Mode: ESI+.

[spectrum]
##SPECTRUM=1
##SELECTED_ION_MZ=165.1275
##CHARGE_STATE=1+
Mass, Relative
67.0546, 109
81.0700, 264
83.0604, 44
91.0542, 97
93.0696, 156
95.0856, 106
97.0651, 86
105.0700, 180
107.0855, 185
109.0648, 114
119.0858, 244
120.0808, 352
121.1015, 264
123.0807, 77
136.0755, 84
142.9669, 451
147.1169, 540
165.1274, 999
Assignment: Mass differences fit H2O to 147.1169, C2H6O to 119.0858, C4H8 to 109.0648, C5H8 to 97.0651. Fragments with one fitting formula: 147.1169 C11H15+, 123.0807 C8H11O+, 121.1015 C9H13+, 120.0808 C8H10N+, 119.0858 C9H11+, 109.0648 C7H9O+, 107.0855 C8H11+, 105.0700 C8H9+, 97.0651 C6H9O+, 95.0856 C7H11+, 93.0696 C7H9+, 91.0542 C7H7+, 81.0700 C6H9+, 67.0546 C5H7+. Often a marker: 120.0808 (phenylalanine immonium), 91.0542 (benzyl or tropylium); isomers are possible. Formula: undetermined. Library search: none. It comes off at 202 s.

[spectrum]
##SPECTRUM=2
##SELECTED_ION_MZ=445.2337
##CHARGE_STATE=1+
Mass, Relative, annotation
72.0811, 596, C4H10N+
137.0597, 509, C8H9O2+
179.0701, 155, C10H11O3+
249.1603, 45, C14H21N2O2+
250.1437, 999, C14H20NO3+
251.1475, 94, 
267.1702, 720, C14H23N2O3+
268.1740, 69, 
445.2339, 191, C24H33N2O6+ precursor
Assignment: [M+H]+ of C24H32N2O6; best candidate, uncertain: JBIR-94, COc1cc(CCC(=O)NCCCCNC(=O)CCc2ccc(O)c(OC)c2)ccc1O. It comes off at 203 s.
Ranked candidates for C24H32N2O6 [M+H]+: JBIR-94, COc1cc(CCC(=O)NCCCCNC(=O)CCc2ccc(O)c(OC)c2)ccc1O (70%); something else (30%)

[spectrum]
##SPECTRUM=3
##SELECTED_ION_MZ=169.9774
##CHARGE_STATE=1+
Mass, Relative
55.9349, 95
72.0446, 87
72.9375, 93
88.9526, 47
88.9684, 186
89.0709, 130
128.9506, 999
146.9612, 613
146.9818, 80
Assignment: Reads as inorganic or metal-containing ion. It comes off at 208 s.

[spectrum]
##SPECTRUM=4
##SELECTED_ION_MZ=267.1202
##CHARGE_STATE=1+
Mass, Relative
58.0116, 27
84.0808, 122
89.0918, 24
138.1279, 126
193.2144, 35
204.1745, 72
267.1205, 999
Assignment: Fragments with one fitting formula: 84.0808 C5H10N+. Often a marker: 84.0808 (lysine or pipecolate immonium); isomers are possible. Formula: undetermined. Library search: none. It comes off at 211 s.

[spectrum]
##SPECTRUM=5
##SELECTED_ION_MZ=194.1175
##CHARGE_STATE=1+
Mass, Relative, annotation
58.0656, 214, C3H8N+
71.9521, 299, 
81.0701, 43, C6H9+
111.9682, 72, 
112.9785, 123, 
130.9887, 104, 
135.0440, 667, C8H7O2+ (loss of C3H9N)
194.1175, 999, C11H16NO2+ precursor
Assignment: Ion C11H16NO2+, likely [M]+ of C11H16NO2; structure open. It comes off at 213 s.
Ranked candidates for C11H16NO2 [M]+: (4-carboxyphenyl)methyl-trimethylazanium, C[N+](C)(C)Cc1ccc(C(=O)O)cc1 (48%); (3-carboxyphenyl)methyl-trimethylazanium, C[N+](C)(C)Cc1cccc(C(=O)O)c1 (3%); something else (49%)

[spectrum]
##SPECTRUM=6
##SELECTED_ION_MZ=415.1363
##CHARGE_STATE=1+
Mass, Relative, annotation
86.0968, 69, 
118.8378, 65, 
309.0938, 999, C13H18NaO7+
318.6830, 64, 
333.7077, 68, 
415.1366, 460, C20H24NaO8+ precursor
Assignment: Tentative composition C20H24NaO8+. It comes off at 213 s.

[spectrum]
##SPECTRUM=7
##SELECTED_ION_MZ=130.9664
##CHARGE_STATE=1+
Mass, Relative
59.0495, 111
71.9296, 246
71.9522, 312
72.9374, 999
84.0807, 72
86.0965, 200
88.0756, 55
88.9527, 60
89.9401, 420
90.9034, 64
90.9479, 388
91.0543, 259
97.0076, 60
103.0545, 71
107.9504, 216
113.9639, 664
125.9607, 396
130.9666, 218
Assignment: Reads as inorganic or metal-containing ion. It comes off at 214 s.

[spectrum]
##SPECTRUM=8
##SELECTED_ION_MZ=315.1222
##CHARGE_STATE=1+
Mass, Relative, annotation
107.0490, 324, C7H7O+
123.0439, 169, C7H7O2+
133.0647, 999, C9H9O+
149.0598, 397, C9H9O2+
165.0550, 76, C9H9O3+
279.1010, 127, C18H15O3+ (loss of 2 H2O)
297.1121, 200, C18H17O4+ (loss of H2O)
315.1231, 101, C18H19O5+ precursor
Assignment: [M+H]+ of C18H18O5; a weak lead is 6-Hydroxyenterolactone, O=C1OCC(Cc2cccc(O)c2)C1Cc1cc(O)ccc1O or something close to it. It comes off at 215 s.
Ranked candidates for C18H18O5 [M+H]+: 5-Hydroxyenterolactone, O=C1OCC(Cc2cccc(O)c2)C1Cc1cc(O)cc(O)c1 (26%); 4'-Hydroxyenterolactone, O=C1OCC(Cc2ccc(O)c(O)c2)C1Cc1cccc(O)c1 (10%); 4-Hydroxyenterolactone, O=C1OCC(Cc2cccc(O)c2)C1Cc1ccc(O)c(O)c1 (8%); 6'-Hydroxyenterolactone, O=C1OCC(Cc2cc(O)ccc2O)C1Cc1cccc(O)c1 (4%); 6-Hydroxyenterolactone, O=C1OCC(Cc2cccc(O)c2)C1Cc1cc(O)ccc1O (4%); something else (48%)

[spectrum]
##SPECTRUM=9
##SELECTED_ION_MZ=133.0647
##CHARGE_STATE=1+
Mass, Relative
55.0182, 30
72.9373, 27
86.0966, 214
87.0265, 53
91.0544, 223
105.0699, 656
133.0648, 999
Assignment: Mass differences fit CO to 105.0699, C2H2O to 91.0544. Fragments with one fitting formula: 105.0699 C8H9+, 91.0544 C7H7+, 86.0966 C5H12N+. Often a marker: 91.0544 (benzyl or tropylium), 86.0966 (leucine or isoleucine immonium); isomers are possible. Formula: undetermined. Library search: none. It comes off at 217 s.

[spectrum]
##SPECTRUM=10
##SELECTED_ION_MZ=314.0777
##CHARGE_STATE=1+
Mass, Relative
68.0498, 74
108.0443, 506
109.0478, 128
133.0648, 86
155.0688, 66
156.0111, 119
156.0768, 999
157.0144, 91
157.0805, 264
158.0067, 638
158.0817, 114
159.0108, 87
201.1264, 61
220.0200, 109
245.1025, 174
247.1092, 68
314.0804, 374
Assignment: Fragments with one fitting formula: 156.0768 C6H10N3O2+, 108.0443 C6H6NO+, 68.0498 C4H6N+. Formula: undetermined. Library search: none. It comes off at 219 s.

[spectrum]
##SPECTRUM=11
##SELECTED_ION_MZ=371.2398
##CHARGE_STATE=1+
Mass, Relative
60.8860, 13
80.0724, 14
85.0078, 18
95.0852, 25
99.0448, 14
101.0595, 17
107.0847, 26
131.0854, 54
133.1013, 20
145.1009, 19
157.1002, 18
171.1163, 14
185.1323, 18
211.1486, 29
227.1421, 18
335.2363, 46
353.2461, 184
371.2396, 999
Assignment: Fragments with one fitting formula: 171.1163 C13H15+, 145.1009 C11H13+, 133.1013 C10H13+, 131.0854 C10H11+, 107.0847 C8H11+, 101.0595 C5H9O2+, 99.0448 C5H7O2+, 95.0852 C7H11+. Formula: undetermined. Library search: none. It comes off at 219 s.

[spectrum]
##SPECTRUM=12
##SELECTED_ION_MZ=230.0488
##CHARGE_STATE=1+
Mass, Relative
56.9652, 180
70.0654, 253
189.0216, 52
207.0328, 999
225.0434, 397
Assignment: Reads as siloxane background ion. It comes off at 221 s.

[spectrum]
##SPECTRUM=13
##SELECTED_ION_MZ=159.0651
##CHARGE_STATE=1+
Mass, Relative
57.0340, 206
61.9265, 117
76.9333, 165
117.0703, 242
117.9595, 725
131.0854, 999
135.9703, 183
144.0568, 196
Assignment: Tentative composition C7H11O4+. A better scan would help confirm this. It comes off at 222 s.

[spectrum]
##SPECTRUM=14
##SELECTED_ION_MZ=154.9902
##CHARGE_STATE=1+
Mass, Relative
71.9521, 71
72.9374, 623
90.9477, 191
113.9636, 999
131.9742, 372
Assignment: Reads as inorganic or metal-containing ion. It comes off at 223 s.

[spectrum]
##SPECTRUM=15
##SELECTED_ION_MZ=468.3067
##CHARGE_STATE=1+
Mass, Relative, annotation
110.0712, 636, C5H8N3+
137.9051, 41, 
156.0768, 999, C6H10N3O2+
157.0798, 62, 
306.8275, 47, 
343.1643, 95, 
344.1686, 51, 
468.3076, 308, C24H42N3O6+ precursor
Assignment: Ion formula C24H42N3O6+; adduct and structure open. A better scan would help confirm this. It comes off at 226 s.

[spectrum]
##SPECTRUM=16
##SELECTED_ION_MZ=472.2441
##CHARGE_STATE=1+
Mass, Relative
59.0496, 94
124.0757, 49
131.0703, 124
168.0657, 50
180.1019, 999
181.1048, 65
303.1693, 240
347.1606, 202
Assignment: Fragments with one fitting formula: 168.0657 C8H10NO3+, 131.0703 C6H11O3+, 59.0496 C3H7O+. Candidate ion formulas, none certain: C25H34N3O6+ 0.49. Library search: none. It comes off at 226 s.

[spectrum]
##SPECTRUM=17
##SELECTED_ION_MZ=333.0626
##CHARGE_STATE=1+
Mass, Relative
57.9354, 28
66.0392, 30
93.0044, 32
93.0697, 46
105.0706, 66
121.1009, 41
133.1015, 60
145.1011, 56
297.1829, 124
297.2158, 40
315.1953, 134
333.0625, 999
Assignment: Ion formula C12H14N4NaO4S+; adduct and structure open. Another ion of the same compound would help confirm this. It comes off at 227 s.

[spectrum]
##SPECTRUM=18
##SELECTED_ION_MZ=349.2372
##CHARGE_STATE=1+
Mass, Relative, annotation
81.0700, 314, C6H9+
93.0699, 205, C7H9+
95.0856, 234, C7H11+
105.0698, 357, C8H9+
107.0853, 272, C8H11+
119.0856, 235, C9H11+
121.1012, 243, C9H13+
131.0853, 236, C10H11+
133.1010, 121, C10H13+
145.1012, 200, C11H13+
147.1167, 370, C11H15+
157.1011, 122, C12H13+
159.1169, 214, C12H15+
253.1964, 123, 
295.2047, 343, C21H27O+ (loss of 3 H2O)
313.2155, 287, C21H29O2+ (loss of 2 H2O)
331.2254, 506, C21H31O3+ (loss of H2O)
349.2375, 999, C21H33O4+ precursor
Assignment: [M+H]+ of C21H32O4; a weak lead is Alfadolone, CC12CC(=O)C3C(CCC4CC(O)CCC43C)C1CCC2C(=O)CO or something close to it. It comes off at 227 s.
Ranked candidates for C21H32O4 [M+H]+: Alfadolone, CC12CC(=O)C3C(CCC4CC(O)CCC43C)C1CCC2C(=O)CO (46%); CC(=O)C1(O)CCC2C3CCC4CC(O)CCC4(C)C3C(=O)CC21C (20%); CC(=O)C1CCC2C3CCC4CC(O)C(O)CC4(C)C3C(=O)CC12C (7%); something else (27%)

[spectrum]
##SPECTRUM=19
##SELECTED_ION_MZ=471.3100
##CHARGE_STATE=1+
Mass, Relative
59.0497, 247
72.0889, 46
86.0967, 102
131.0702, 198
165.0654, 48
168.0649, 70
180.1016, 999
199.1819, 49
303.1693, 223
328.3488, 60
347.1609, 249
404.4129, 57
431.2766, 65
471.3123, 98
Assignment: Fragments with one fitting formula: 131.0702 C6H11O3+, 86.0967 C5H12N+, 59.0497 C3H7O+. Formula: undetermined. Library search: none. It comes off at 227 s.

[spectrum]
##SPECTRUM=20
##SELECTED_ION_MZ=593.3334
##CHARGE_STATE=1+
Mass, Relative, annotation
166.0861, 45, C9H12NO2+
285.1584, 110, C17H21N2O2+
343.1652, 404, C19H23N2O4+
344.1726, 999, C19H24N2O4+•
345.1776, 217, 
468.2500, 135, C26H34N3O5+
469.2541, 56, 
470.2633, 43, C26H36N3O5+
593.3302, 90, C33H45N4O6+ precursor
Assignment: Ion C33H45N4O6+, likely [M+H]+ of C33H44N4O6; structure open. It comes off at 230 s.
Ranked candidates for C33H44N4O6 [M+H]+: CCC1=C(C)C(Cc2[nH]c(C=C3N=C(CC4NC(=O)C(C)C4CC)C(C)=C3CCC(=O)O)c(CCC(=O)O)c2C)NC1=O (in silico) (16%); something else (84%)

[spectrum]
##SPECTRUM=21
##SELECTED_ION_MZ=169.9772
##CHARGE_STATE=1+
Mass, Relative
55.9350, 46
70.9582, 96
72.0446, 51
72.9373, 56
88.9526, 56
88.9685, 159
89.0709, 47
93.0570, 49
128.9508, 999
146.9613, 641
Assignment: Reads as inorganic or metal-containing ion. It comes off at 232 s.

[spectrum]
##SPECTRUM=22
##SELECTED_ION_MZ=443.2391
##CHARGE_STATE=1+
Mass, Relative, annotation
74.0588, 36, 
116.0698, 39, 
131.0868, 41, 
204.9855, 37, 
281.8590, 42, 
321.8480, 45, 
425.2291, 301, C24H34NaO5+ (loss of H2O)
443.2390, 999, C24H36NaO6+ precursor
Assignment: Ion formula C24H36NaO6+; adduct and structure open. A better scan would help confirm this. It comes off at 233 s.

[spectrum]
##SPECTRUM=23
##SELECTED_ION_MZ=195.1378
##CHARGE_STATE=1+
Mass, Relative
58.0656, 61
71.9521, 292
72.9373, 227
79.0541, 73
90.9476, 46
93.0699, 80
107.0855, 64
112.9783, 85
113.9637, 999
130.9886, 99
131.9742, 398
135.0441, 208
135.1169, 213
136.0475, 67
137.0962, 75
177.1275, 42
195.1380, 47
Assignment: Ion C12H19O2+, likely [M+H]+ of C12H18O2; structure open. Some main peaks are unassigned, so the spectrum may be mixed. It comes off at 234 s.

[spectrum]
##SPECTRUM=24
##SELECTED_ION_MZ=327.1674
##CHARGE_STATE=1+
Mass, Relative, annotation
147.0651, 60, 
148.0730, 25, C7H11NNaO+
184.0738, 28, C10H11NNaO+
202.0838, 557, C10H13NNaO2+
203.0872, 38, 
327.1677, 999, C17H24N2NaO3+ precursor
Assignment: Tentative composition C17H24N2NaO3+. It comes off at 234 s.

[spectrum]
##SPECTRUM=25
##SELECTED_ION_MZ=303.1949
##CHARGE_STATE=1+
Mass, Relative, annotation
95.0853, 49, C7H11+
109.0867, 39, 
119.0858, 50, C9H11+
121.1008, 86, C9H13+
124.0758, 65, 
149.0963, 51, C10H13O+
180.1024, 338, 
215.1795, 69, C16H23+ (loss of C3H4O3)
229.1955, 50, C17H25+ (loss of C2H2O3)
239.1796, 261, C18H23+ (loss of CH2O2 + H2O)
247.1333, 87, C15H19O3+ (loss of C4H8)
257.1895, 344, C18H25O+ (loss of CH2O2)
285.1843, 313, C19H25O2+ (loss of H2O)
303.1950, 999, C19H27O3+ precursor
Assignment: Tentative composition C19H27O3+. It comes off at 235 s.
Ranked candidates for C19H26O3 [M+H]+: CC12CCCC3(COC1=O)C1CCC4CC1(CCC23)CC4=O (14%); C=C1C2C3(C)CCCC2(COC3=O)C2CCC3CC12CC3O (5%); CC12CCCC3(OC1=O)C2CCC12CC(=O)C(CCC13C)C2 (5%); something else (76%)

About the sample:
Sample origin: Rattus
Instrument: Q Exactive
Preparation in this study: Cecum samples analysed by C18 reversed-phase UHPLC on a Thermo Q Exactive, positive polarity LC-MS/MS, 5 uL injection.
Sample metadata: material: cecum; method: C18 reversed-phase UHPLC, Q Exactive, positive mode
Data set: SEED - Rat Cecum
Accession: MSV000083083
